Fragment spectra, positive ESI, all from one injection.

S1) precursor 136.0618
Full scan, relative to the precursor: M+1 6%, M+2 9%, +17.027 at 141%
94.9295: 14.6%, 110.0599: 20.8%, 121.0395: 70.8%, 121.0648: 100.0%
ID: Ion formula probably C5H6N5+. Possibly formed in the source. Much of the strong signal is not assigned to this ion. Observed at 17.7 min. CE 40.

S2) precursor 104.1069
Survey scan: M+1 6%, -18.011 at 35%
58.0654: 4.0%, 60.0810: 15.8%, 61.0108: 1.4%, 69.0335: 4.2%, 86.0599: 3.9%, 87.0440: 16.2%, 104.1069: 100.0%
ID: The ion is C5H14NO+. Observed at 17.7 min. CE 40.

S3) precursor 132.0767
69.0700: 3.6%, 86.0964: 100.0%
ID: The ion is C4H10N3O2+. This scan alone may not settle the call. Much of the strong signal is not assigned to this ion. The spectrum may be mixed. Observed at 17.8 min. CE 40.

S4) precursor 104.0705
56.0497: 3.2%, 58.0653: 20.0% C3H8N+ loss of CH2O2, 59.0731: 3.3%, 60.0810: 100.0% C3H10N+ loss of CO2, 61.0108: 6.4%, 69.0336: 23.6% C4H5O+ loss of H2O + NH3, 86.0601: 24.2% C4H8NO+ loss of H2O, 87.0440: 98.2% C4H7O2+ loss of NH3, 104.0706: 8.5% precursor
ID: C4H10NO2+; most likely C4H9NO2 as [M+H]+. No structure assigned. The spectrum may be mixed. Observed at 17.7 min. CE 40.
Structure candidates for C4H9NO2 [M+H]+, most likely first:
0.31 gamma-Aminobutyric acid, NCCCC(=O)O
0.04 3-Aminobutanoic acid, CC(N)CC(=O)O
0.65 not listed

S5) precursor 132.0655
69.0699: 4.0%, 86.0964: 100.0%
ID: Ion formula probably C5H10NO3+. The call may need more than this one scan. Much of the strong signal is not assigned to this ion. The spectrum may be mixed. Observed at 17.7 min. CE 40.

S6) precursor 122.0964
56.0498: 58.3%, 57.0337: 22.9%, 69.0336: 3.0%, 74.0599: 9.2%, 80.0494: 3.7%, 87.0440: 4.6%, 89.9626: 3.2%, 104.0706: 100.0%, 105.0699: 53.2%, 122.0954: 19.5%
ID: The ion is C8H12N+. The spectrum may be mixed. Observed at 17.7 min. CE 40.

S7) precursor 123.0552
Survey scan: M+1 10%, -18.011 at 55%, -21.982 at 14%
80.0494: 9.3% C5H6N+ loss of HNCO, 96.0444: 2.4% C5H6NO+ loss of HCN, 106.0286: 1.0% C6H4NO+ loss of NH3, 106.0729: 1.0%, 123.0552: 100.0% precursor
ID: Likely Nicotinamide, NC(=O)c1cccnc1 (C6H6N2O, [M+H]+). Observed at 17.7 min. CE 40.
Structure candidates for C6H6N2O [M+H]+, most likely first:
0.87 Nicotinamide, NC(=O)c1cccnc1
0.13 not listed

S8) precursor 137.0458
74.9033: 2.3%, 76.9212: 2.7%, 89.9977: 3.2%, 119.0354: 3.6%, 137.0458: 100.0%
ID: C5H5N4O+; most likely C5H4N4O as [M+H]+. No structure assigned. The spectrum may be mixed. Observed at 17.9 min. CE 40.

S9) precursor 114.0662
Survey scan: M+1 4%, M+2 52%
58.0521: 0.9%, 69.0700: 1.0%, 72.0443: 1.1% C3H6NO+ loss of CH2N2, 79.0541: 2.0%, 86.0712: 15.5% C3H8N3+ loss of CO, 114.0662: 100.0% precursor
ID: C4H8N3O+; most likely C4H7N3O as [M+H]+. No structure assigned. Observed at 17.8 min. CE 40.
Structure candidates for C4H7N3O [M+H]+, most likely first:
0.14 Creatinine, Cn1cc(O)nc1N
0.86 not listed

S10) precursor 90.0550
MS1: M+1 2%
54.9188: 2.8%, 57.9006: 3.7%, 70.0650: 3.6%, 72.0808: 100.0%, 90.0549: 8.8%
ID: Ion formula probably C3H8NO2+. Much of the strong signal is not assigned to this ion. Observed at 17.7 min. CE 40.

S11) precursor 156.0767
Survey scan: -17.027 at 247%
59.0605: 2.9%, 72.0808: 2.3%, 83.0601: 5.3% C4H7N2+ (*Cc1c[nH]cn1), 85.0758: 4.1% C4H9N2+ loss of C2HNO2, 93.0444: 3.0%, 95.0602: 6.8% C5H7N2+ loss of CH3NO2, 97.0650: 3.2%, 97.0760: 2.4%, 110.0712: 100.0% C5H8N3+ histidine immonium, 114.0660: 9.2% C4H8N3O+ loss of C2H2O, 156.0765: 9.8% precursor
ID: Likely histidine, NC(Cc1c[nH]cn1)C(=O)O (C6H9N3O2, [M+H]+). Likely class: Carboxylic acids and derivatives. Observed at 17.7 min. CE 40.
Structure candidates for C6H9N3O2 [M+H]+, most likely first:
0.88 histidine, NC(Cc1c[nH]cn1)C(=O)O
0.12 not listed

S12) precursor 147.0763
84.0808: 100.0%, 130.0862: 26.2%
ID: The ion is C5H11N2O3+. The spectrum may be mixed. Observed at 17.8 min. CE 40.

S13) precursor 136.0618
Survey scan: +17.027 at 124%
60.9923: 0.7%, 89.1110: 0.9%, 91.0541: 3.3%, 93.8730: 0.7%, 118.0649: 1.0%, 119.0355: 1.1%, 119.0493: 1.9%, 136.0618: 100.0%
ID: The ion is C5H6N5+. Observed at 17.8 min. CE 40.

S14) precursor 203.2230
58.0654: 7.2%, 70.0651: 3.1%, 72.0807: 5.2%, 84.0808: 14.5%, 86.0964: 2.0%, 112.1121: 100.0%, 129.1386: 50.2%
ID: The ion is C10H27N4+. Much of the strong signal is not assigned to this ion. Observed at 17.8 min. CE 40.

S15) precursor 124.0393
51.9391: 4.0%, 57.9344: 4.4%, 83.0602: 16.1%, 96.0443: 57.4% C5H6NO+ loss of CO, 124.0394: 100.0% precursor
ID: C6H6NO2+; most likely C6H5NO2 as [M+H]+. No structure assigned. The spectrum may be mixed. Observed at 17.9 min. CE 40.
Structure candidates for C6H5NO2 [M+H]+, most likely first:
0.36 Picolinic acid, O=C(O)c1ccccn1
0.64 not listed

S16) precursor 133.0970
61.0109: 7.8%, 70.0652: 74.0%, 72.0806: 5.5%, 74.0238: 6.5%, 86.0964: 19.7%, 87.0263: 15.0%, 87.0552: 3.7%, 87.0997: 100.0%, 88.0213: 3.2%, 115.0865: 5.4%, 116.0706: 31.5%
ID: The ion is C5H13N2O2+. The spectrum may be mixed. Observed at 17.7 min. CE 40.

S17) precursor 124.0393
60.0399: 4.2%, 81.0527: 6.7%, 83.0601: 8.7%, 96.0444: 53.9% C5H6NO+ loss of CO, 96.9858: 4.8%, 102.0231: 5.6%, 124.0394: 100.0% precursor
ID: [M+H]+ of C6H5NO2; best candidate, uncertain: Picolinic acid, O=C(O)c1ccccn1. The spectrum may be mixed. Observed at 17.6 min. CE 40.
Structure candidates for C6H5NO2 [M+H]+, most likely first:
0.53 Picolinic acid, O=C(O)c1ccccn1
0.47 not listed

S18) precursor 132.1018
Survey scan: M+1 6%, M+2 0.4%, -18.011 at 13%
69.0699: 3.9%, 86.0964: 100.0% C5H12N+ loss of CH2O2
ID: Tentatively Isoleucine, CCC(C)C(N)C(=O)O or a related isomer (C6H13NO2, [M+H]+). Observed at 17.7 min. CE 40.
Structure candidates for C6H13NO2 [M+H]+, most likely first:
0.53 Isoleucine, CCC(C)C(N)C(=O)O
0.09 Leucine, CC(C)CC(N)C(=O)O
0.03 Norleucine, CCCCC(N)C(=O)O
0.35 not listed

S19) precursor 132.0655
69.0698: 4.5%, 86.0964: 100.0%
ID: The ion is C5H10NO3+. This scan alone may not settle the call. Much of the strong signal is not assigned to this ion. The spectrum may be mixed. Observed at 17.9 min. CE 40.

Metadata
Source given for the study: Homo sapiens
Instrument: Thermo Q Exactive Plus Orbitrap
Sample metadata: material: Brain; chromatography: HILIC; Water''s Xbridge amide (100 x 3mm, 3.5 um)
Title: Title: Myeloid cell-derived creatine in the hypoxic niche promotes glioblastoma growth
